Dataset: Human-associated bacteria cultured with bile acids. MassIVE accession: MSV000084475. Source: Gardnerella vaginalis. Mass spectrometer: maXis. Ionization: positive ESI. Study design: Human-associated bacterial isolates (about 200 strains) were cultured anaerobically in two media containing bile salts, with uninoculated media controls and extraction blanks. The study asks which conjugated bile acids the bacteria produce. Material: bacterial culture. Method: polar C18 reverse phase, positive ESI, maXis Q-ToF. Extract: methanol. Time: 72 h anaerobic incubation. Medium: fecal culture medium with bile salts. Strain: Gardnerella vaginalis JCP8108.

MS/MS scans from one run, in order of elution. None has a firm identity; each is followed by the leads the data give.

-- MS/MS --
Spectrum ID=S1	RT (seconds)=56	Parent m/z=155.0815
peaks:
155.082=100% [C7H11N2O2+ (precursor)]
153.068=10%
127.086=46% [C6H11N2O+ loss of CO]
110.061=4% [C6H8NO+ loss of CH3NO]
99.090=12%
98.059=20% [C5H8NO+ loss of C2H3NO]
85.039=11% [C3H5N2O+ loss of C4H6O]
83.069=10%
82.064=79% [C5H8N+ loss of C2H3NO2]
81.032=4%
ID: Likely Cyclo-prolylglycine, O=C1NCC(=O)N2CCCC12 or a close isomer (C7H10N2O2, [M+H]+). Likely class: Carboxylic acids and derivatives. Confidence 0.79.
Candidates for C7H10N2O2 [M+H]+, with the chance of each: Cyclo-prolylglycine, O=C1NCC(=O)N2CCCC12 (0.79) | 3-prop-2-enylpiperazine-2,5-dione, C=CCC1NC(=O)CNC1=O (0.08) | not listed (0.13)

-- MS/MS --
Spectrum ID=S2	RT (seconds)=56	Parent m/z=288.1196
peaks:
288.119=100% [C11H18N3O6+ (precursor)]
252.097=11% [C11H14N3O4+ loss of 2 H2O]
242.115=29%
224.104=9% [C10H14N3O3+ loss of CH2O2 + H2O]
159.075=9%
141.065=14% [C6H9N2O2+ loss of C5H9NO4]
115.087=10% [C5H11N2O+ loss of C6H7NO5]
113.069=10%
102.055=10% [C4H8NO2+ loss of C7H10N2O4]
84.044=19% [C4H6NO+]
ID: Composition C11H18N3O6+; not identified further. A better scan would help confirm this. Confidence 0.93.

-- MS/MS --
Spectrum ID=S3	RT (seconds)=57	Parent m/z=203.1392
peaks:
173.052=7%
157.076=7%
139.040=7%
119.055=7%
112.088=6%
110.025=7% [C5H4NO2+ loss of C4H15NO]
109.074=6%
86.095=100% [C5H12N+ loss of C4H7NO3]
84.079=30%
84.044=8% [C4H6NO+ loss of C5H13NO2]
ID: C9H19N2O3+; most likely C9H18N2O3 as [M+H]+. No structure assigned. A better scan would help confirm this. Confidence 0.74.
